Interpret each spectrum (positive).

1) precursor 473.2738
120.0826 [5]
129.1053 [11]
130.0575 [8]
159.0945 [8]
166.0946 [6]
172.0673 [5]
183.1488 [28] <C10H19N2O+>
188.0703 [10] <C11H10NO2+>
195.1094 [7] <C5H15N4O4+>
199.1872 [4]
201.1204 [6]
211.1439 [9] <C11H19N2O2+>
217.1335 [5] <C13H17N2O+>
224.9961 [4]
227.1085 [5] <C15H15O2+>
229.0962 [7] <C13H13N2O2+>
229.1526 [5]
236.0975 [6]
244.1275 [4]
261.0912 [4]
263.1404 [100] <C14H19N2O3+>
264.1413 [11]
282.1131 [4] <C17H16NO3+>
310.1283 [6]
325.1773 [5] <C16H25N2O5+>
360.1894 [34]
361.1970 [7]
460.1470 [5]
Identity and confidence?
Ion C25H37N4O5+, likely [M+H]+ of C25H36N4O5; structure open. Likely class: Polypeptides. A better scan would help confirm this. Retention 200 s.
Ranked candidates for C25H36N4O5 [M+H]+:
- CCC(C)C(N)C(=O)N1CCCC1C(=O)N1CCCC1C(=O)NC(Cc1ccccc1)C(=O)O (in silico): 6%
- CC(C)CC(N)C(=O)N1CCCC1C(=O)N1CCCC1C(=O)NC(Cc1ccccc1)C(=O)O (in silico): 5%
- something else: 89%

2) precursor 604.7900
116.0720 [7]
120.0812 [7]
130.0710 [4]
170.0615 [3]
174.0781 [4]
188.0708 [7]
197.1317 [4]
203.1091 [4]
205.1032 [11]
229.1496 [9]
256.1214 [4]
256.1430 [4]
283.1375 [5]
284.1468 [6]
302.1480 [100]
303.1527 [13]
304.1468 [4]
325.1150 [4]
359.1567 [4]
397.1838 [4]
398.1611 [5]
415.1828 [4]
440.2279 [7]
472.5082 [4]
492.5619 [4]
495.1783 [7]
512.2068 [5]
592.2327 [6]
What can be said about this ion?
Low-mass fragments fit 120.0812 C8H10N+, 116.0720 C5H10NO2+. Retention 210 s.

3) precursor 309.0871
180.0802 [4]
205.0767 [5] <C14H9N2+>
206.0833 [18]
207.0919 [3]
217.0757 [4]
232.0631 [4]
235.0847 [6]
236.0870 [4]
263.0814 [100] <C16H11N2O2+ (loss of CH2O2)>
264.0857 [15]
281.0931 [11] <C16H13N2O3+ (loss of CO)>
282.0973 [3]
309.0849 [5] <precursor>
Best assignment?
Likely Flazin, O=C(O)c1cc2c([nH]c3ccccc32)c(-c2ccc(CO)o2)n1 (C17H12N2O4, [M+H]+). Likely class: Harmala alkaloids. Retention 230 s.
Ranked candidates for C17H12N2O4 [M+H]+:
- Flazin, O=C(O)c1cc2c([nH]c3ccccc32)c(-c2ccc(CO)o2)n1: 80%
- something else: 20%

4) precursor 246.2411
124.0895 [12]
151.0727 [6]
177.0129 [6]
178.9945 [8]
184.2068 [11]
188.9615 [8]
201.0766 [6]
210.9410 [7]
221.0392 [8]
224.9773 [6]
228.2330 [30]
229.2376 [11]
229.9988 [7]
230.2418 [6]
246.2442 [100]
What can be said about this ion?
Best ion formula, uncertain: C14H32NO2+. A better scan would help confirm this. Retention 256 s.

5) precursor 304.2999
121.1009 [4] <C9H13+>
133.0195 [4]
165.0491 [4]
191.0176 [4]
195.9638 [4]
212.2381 [100] <C14H30N+ (loss of C7H8)>
213.2415 [15]
214.2377 [8]
256.8763 [3]
285.2930 [4]
295.9184 [6]
304.2976 [75] <precursor>
What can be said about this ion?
Ion formula C21H38N+; adduct and structure open. Likely class: Benzene and substituted derivatives. A better scan would help confirm this. Retention 356 s.

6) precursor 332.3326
205.1379 [7]
240.2307 [12]
240.2685 [100] <C16H34N+ (loss of C7H8)>
241.2727 [29]
246.9514 [6]
252.9986 [6]
272.1373 [5]
282.8325 [7]
294.9047 [6]
308.0004 [6]
332.3326 [80] <precursor>
Which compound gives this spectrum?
[M]+ of C23H42N; a weak lead is Benzyl-dimethyl-tetradecylammonium, CCCCCCCCCCCCCC[N+](C)(C)Cc1ccccc1 or something close to it. Retention 390 s.
Ranked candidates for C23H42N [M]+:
- Benzyl-dimethyl-tetradecylammonium, CCCCCCCCCCCCCC[N+](C)(C)Cc1ccccc1: 26%
- something else: 74%

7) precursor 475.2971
147.0974 [4]
147.1268 [4]
157.0222 [5]
164.9305 [5]
175.0133 [4]
250.1870 [4]
250.9924 [5]
251.0476 [100]
252.0510 [16]
269.2680 [4]
301.0988 [4]
306.8406 [5]
307.1081 [69] <C16H20O4P+>
308.1066 [7]
326.0792 [6]
345.0945 [4]
363.1717 [39] <C20H28O4P+>
363.2156 [5]
364.1686 [6]
386.2550 [4]
473.3239 [4]
What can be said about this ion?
Ion C28H44O4P+, likely [M+H]+ of C28H43O4P; structure open. Likely class: Organic phosphoric acids and derivatives. Retention 432 s.
Ranked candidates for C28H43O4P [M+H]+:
- bis(2,4-ditert-butylphenyl) hydrogen phosphate, CC(C)(C)c1ccc(OP(=O)(O)Oc2ccc(C(C)(C)C)cc2C(C)(C)C)c(C(C)(C)C)c1: 30%
- bis(2,6-ditert-butylphenyl) hydrogen phosphate, CC(C)(C)c1cccc(C(C)(C)C)c1OP(=O)(O)Oc1c(C(C)(C)C)cccc1C(C)(C)C: 7%
- CC(C)(C)CC(C)(C)c1ccc(OP(=O)(O)Oc2ccc(C(C)(C)CC(C)(C)C)cc2)cc1: 4%
- bis(3,5-ditert-butylphenyl) hydrogen phosphate, CC(C)(C)c1cc(OP(=O)(O)Oc2cc(C(C)(C)C)cc(C(C)(C)C)c2)cc(C(C)(C)C)c1: 3%
- something else: 56%

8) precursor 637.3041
105.0723 [3]
120.9671 [3]
147.0956 [4]
147.1195 [31]
175.0147 [5] <C6H8O4P+>
189.1669 [4]
239.0477 [16]
240.0535 [3]
260.9917 [4] <C5H11O8P2+>
283.1160 [6]
295.1113 [8]
337.0227 [90]
338.0266 [7]
393.0852 [67] <C15H23O8P2+>
394.0920 [15]
469.1137 [15]
470.1154 [7]
525.1832 [56] <C25H35O8P2+>
526.1796 [21]
581.2434 [100] <C29H43O8P2+ (loss of C4H8)>
582.2417 [44]
583.2567 [10] <C29H45O8P2+ (loss of C4H6)>
637.3008 [28] <precursor>
What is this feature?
Best ion formula, uncertain: C33H51O8P2+. Retention 453 s.
Ranked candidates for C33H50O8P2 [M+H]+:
- CC(C)(C)c1ccc(OP2(=O)OCC3(CO2)COP(=O)(Oc2ccc(C(C)(C)C)cc2C(C)(C)C)OC3)c(C(C)(C)C)c1: 47%
- something else: 53%

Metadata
Acquired on: maXis
Run type: blank
Data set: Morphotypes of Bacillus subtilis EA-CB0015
Tags: Bacillus subtilis, Morphotype B. subtilis
